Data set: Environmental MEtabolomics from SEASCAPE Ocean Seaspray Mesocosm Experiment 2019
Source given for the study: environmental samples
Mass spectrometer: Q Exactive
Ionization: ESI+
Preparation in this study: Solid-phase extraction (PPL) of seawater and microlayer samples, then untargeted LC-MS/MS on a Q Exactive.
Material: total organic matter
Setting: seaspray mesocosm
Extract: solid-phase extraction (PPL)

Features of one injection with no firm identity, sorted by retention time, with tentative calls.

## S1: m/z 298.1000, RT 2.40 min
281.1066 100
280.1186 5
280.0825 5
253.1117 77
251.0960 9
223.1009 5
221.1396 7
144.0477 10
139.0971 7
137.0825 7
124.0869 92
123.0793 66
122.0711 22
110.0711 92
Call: Low-mass fragments fit 124.0869 C6H10N3+, 122.0711 C6H8N3+, 110.0711 C5H8N3+.

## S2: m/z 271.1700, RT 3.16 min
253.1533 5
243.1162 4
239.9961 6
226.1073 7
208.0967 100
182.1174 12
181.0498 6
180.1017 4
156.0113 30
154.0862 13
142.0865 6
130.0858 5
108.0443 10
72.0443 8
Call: Unassigned.

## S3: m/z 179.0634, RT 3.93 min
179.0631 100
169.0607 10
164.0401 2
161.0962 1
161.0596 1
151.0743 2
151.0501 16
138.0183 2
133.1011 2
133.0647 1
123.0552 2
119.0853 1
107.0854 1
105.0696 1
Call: Low-mass fragments fit 119.0853 C9H11+, 105.0696 C8H9+.

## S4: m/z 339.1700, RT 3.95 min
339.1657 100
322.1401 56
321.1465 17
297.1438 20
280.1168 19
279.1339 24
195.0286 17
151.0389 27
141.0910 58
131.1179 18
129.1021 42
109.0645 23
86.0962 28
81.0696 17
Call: Low-mass fragments fit 141.0910 C8H13O2+, 131.1179 C6H15N2O+, 129.1021 C6H13N2O+, 109.0645 C7H9O+, 86.0962 C5H12N+, 81.0696 C6H9+.

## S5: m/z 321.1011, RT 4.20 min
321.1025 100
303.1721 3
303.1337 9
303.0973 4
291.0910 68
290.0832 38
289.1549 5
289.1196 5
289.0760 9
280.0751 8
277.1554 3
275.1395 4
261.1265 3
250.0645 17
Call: Neutral losses: CH2O to 291.0910, CH4O to 289.0760. Candidate ion formulas, none certain: C14H17N4O3S+, score 0.42.

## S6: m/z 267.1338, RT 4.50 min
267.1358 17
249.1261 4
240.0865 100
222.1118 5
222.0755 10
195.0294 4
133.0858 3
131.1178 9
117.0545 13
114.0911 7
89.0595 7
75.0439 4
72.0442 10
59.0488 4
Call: Ion formula probably C13H19N2O4+. The call may need more than this one scan. Much of the strong signal is not assigned to this ion.

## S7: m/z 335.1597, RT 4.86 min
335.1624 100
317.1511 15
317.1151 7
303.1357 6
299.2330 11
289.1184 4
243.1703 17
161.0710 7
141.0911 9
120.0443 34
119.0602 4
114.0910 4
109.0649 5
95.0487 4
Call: Neutral losses: C2H6O to 289.1184. Low-mass fragments fit 141.0911 C8H13O2+, 119.0602 C7H7N2+, 114.0910 C6H12NO+, 109.0649 C7H9O+, 95.0487 C6H7O+.

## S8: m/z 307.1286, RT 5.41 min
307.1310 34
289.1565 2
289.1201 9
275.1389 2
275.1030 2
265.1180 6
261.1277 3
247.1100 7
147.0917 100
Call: Ion formula probably C15H19N2O5+. Estimated probability 0.58.
Peak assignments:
- 147.0917 C9H11N2+
- 265.1180 C13H17N2O4+ (loss of C2H2O)
- 307.1310 C15H19N2O5+ (precursor)

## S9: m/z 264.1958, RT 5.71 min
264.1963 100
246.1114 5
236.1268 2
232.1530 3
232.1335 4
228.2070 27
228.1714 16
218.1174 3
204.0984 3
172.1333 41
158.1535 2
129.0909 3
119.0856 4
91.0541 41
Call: Ion formula probably C16H26NO2+. Estimated probability 0.81.
Peak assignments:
- 91.0541 C7H7+
- 119.0856 C9H11+
- 129.0909 C7H13O2+
- 158.1535 C9H20NO+
- 172.1333 C9H18NO2+ (loss of C7H8)
- 264.1963 C16H26NO2+ (precursor)

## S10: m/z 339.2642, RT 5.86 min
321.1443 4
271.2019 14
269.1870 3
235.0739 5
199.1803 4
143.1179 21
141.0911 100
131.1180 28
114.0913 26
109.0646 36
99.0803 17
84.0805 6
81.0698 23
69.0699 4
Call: Likely formula C19H34N2O3 ([M+H]+, ion C19H35N2O3+). Estimated probability 0.85.
Peak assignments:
- 69.0699 C5H9+
- 81.0698 C6H9+
- 84.0805 C5H10N+
- 99.0803 C6H11O+
- 109.0646 C7H9O+
- 114.0913 C6H12NO+
- 131.1180 C6H15N2O+
- 141.0911 C8H13O2+
- 143.1179 C7H15N2O+
- 199.1803 C11H23N2O+
- 271.2019 C14H27N2O3+ (loss of C5H8)

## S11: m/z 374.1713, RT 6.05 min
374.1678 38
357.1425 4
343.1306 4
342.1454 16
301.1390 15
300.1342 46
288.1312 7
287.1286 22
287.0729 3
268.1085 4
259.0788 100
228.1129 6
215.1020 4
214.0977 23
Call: The ion is C19H24N3O5+. A better scan would help confirm this.

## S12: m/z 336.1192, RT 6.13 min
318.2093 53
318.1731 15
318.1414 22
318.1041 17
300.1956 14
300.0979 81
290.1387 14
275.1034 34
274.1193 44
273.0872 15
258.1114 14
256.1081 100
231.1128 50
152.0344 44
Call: Ion formula probably C15H18N3O6+. Estimated probability 0.65.
Ranked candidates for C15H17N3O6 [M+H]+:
- CC1=C(O)C(=O)C2=C(COC(N)=O)C3(O)C4C(CN3C2=C1O)N4C, p=14%
- COC1=C(C)C(O)=C2C(=C(COC(N)=O)C3(O)C4NC4CN23)C1=O, p=4%
- something else, p=82%
Peak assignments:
- 152.0344 C7H6NO3+
- 231.1128 C13H15N2O2+
- 256.1081 C14H14N3O2+ (loss of CH4O4)
- 273.0872 C14H13N2O4+ (loss of CH5NO2)
- 274.1193 C14H16N3O3+ (loss of CH2O3)
- 275.1034 C14H15N2O4+ (loss of CH3NO2)
- 300.0979 C15H14N3O4+ (loss of 2 H2O)

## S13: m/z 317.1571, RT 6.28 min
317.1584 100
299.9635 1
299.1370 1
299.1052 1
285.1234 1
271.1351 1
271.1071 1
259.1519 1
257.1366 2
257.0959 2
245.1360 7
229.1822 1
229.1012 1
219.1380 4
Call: Neutral losses: C2H4O2 to 257.1366.

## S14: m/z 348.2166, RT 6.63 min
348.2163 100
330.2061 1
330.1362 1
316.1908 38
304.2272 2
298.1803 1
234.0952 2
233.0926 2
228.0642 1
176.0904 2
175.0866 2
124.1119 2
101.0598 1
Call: Likely formula C20H29NO4 ([M+H]+, ion C20H30NO4+). Estimated probability 0.84.
Peak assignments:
- 124.1119 C8H14N+
- 304.2272 C19H30NO2+ (loss of CO2)
- 316.1908 C19H26NO3+ (loss of CH4O)
- 348.2163 C20H30NO4+ (precursor)

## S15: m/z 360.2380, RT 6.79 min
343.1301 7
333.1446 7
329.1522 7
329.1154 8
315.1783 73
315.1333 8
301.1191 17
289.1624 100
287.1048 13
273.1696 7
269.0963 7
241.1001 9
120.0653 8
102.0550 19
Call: The ion is C18H34NO6+. A better scan would help confirm this.

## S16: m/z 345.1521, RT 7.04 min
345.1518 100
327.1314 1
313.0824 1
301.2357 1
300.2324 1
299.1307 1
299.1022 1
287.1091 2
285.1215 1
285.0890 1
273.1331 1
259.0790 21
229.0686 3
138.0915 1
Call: Ion formula probably C14H26NaO8+. Estimated probability 0.67.
Peak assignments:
- 229.0686 C8H14NaO6+
- 259.0790 C9H16NaO7+ (loss of C5H10O)
- 273.1331 C13H21O6+ (loss of CH5NaO2)
- 287.1091 C11H20NaO7+ (loss of C3H6O)
- 345.1518 C14H26NaO8+ (precursor)

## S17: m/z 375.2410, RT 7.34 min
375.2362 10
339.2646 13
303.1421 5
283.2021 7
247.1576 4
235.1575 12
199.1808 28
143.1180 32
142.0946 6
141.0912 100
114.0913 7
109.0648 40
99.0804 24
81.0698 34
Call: Neutral losses: HCl to 339.2646. Low-mass fragments fit 143.1180 C7H15N2O+, 141.0912 C8H13O2+, 114.0913 C6H12NO+, 109.0648 C7H9O+, 99.0804 C6H11O+, 81.0698 C6H9+.

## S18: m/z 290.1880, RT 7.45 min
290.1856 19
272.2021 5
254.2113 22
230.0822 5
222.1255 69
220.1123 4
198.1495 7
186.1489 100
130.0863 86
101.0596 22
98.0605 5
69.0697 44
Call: Neutral losses: C5H8 to 222.1255. Candidate ion formulas, none certain: C14H29NO3P+, score 0.71. The first would be C14H28NO3P as [M+H]+. If C14H29NO3P+: fragment formulas: 222.1255 C9H21NO3P+, 69.0697 C5H9+.

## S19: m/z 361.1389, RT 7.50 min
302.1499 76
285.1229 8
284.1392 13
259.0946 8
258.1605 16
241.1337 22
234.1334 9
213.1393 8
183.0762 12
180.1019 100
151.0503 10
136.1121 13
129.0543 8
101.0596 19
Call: Reads as metal adduct ion. Estimated probability 0.54.

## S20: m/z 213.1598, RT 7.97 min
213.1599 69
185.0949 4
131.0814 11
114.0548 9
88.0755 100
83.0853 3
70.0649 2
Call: [M+H]+ of C11H20N2O2; best candidate, uncertain: N-cyclohexylmorpholine-4-carboxamide, O=C(NC1CCCCC1)N1CCOCC1. Estimated probability 0.53.
Ranked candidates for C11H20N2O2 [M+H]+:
- N-cyclohexylmorpholine-4-carboxamide, O=C(NC1CCCCC1)N1CCOCC1, p=53%
- something else, p=47%
Peak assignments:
- 88.0755 C4H10NO+
- 114.0548 C5H8NO2+ (loss of C6H13N)
- 131.0814 C5H11N2O2+ (loss of C6H10)
- 213.1599 C11H21N2O2+ (precursor)

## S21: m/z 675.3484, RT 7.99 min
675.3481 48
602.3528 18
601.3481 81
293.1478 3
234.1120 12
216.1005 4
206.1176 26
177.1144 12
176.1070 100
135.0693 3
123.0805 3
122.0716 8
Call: Neutral losses: C2H2O3 to 601.3481. Low-mass fragments fit 122.0716 C6H8N3+.

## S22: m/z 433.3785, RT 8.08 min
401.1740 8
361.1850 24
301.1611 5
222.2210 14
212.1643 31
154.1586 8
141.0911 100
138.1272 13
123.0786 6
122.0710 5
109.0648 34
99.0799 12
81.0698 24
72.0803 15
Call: Ion formula probably C27H49N2O2+. Estimated probability 0.73.
Peak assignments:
- 72.0803 C4H10N+
- 81.0698 C6H9+
- 99.0799 C6H11O+
- 109.0648 C7H9O+
- 138.1272 C9H16N+
- 141.0911 C8H13O2+
- 154.1586 C10H20N+
- 212.1643 C12H22NO2+
- 222.2210 C15H28N+

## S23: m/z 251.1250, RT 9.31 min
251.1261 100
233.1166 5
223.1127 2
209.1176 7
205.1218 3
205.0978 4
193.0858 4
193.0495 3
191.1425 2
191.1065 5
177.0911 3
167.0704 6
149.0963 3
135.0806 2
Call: Ion formula probably C12H20NaO4+. This ion alone may not settle the call. Estimated probability 0.82.
Peak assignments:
- 135.0806 C9H11O+
- 149.0963 C10H13O+
- 167.0704 C9H11O3+ (loss of C3H9NaO)
- 177.0911 C11H13O2+ (loss of CH7NaO2)
- 191.1065 C12H15O2+ (loss of H5NaO2)
- 209.1176 C12H17O3+ (loss of H3NaO)
- 251.1261 C12H20NaO4+ (precursor)

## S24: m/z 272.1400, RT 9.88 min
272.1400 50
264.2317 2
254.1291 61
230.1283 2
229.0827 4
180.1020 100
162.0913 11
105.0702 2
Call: Neutral losses: H2O to 254.1291. Candidate ion formulas, none certain: C15H18N3O2+, score 0.66. The first would be C15H17N3O2 as [M+H]+. If C15H18N3O2+: peaks explained: 254.1291 C15H16N3O+, 180.1020 C10H14NO2+, 162.0913 C10H12NO+.

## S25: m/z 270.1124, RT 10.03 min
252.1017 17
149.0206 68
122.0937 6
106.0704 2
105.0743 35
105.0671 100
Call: Ion formula probably C16H16NO3+. This ion alone may not settle the call. Much of the strong signal is not assigned to this ion.

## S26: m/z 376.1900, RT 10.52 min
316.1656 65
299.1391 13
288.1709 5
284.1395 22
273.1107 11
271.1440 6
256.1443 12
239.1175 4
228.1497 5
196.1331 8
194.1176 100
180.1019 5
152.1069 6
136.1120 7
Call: Low-mass fragments fit 152.1069 C9H14NO+, 136.1120 C9H14N+.

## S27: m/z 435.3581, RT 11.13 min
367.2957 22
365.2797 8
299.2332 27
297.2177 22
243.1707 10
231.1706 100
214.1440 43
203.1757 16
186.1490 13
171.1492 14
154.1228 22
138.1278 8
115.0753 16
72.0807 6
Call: Ion formula probably C26H47N2O3+. Estimated probability 0.61.
Peak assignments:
- 72.0807 C4H10N+
- 115.0753 C6H11O2+
- 138.1278 C9H16N+
- 154.1228 C9H16NO+
- 171.1492 C9H19N2O+
- 186.1490 C10H20NO2+
- 203.1757 C10H23N2O2+
- 214.1440 C11H20NO3+
- 231.1706 C11H23N2O3+
- 243.1707 C12H23N2O3+
- 297.2177 C16H29N2O3+
- 299.2332 C16H31N2O3+
- 365.2797 C21H37N2O3+ (loss of C5H10)
- 367.2957 C21H39N2O3+ (loss of C5H8)

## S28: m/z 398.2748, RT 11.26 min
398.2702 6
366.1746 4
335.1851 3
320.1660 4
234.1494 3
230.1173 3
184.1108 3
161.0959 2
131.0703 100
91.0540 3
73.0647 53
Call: Likely formula C18H36O8 ([M+NH4]+, ion C18H40NO8+). Estimated probability 0.75.
Peak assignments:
- 73.0647 C4H9O+
- 131.0703 C6H11O3+
- 398.2702 C18H40NO8+ (precursor)

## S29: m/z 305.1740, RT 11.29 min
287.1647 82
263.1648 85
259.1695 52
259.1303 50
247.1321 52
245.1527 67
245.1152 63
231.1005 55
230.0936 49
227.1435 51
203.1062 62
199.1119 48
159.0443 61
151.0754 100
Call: Ion formula probably C18H25O4+. Estimated probability 0.84.
Peak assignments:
- 151.0754 C9H11O2+
- 159.0443 C10H7O2+
- 199.1119 C14H15O+
- 203.1062 C13H15O2+
- 227.1435 C16H19O+ (loss of C2H6O3)
- 230.0936 C14H14O3+•
- 245.1527 C16H21O2+ (loss of C2H4O2)
- 247.1321 C15H19O3+ (loss of C3H6O)
- 259.1695 C17H23O2+ (loss of CH2O2)
- 263.1648 C16H23O3+ (loss of C2H2O)
- 287.1647 C18H23O3+ (loss of H2O)
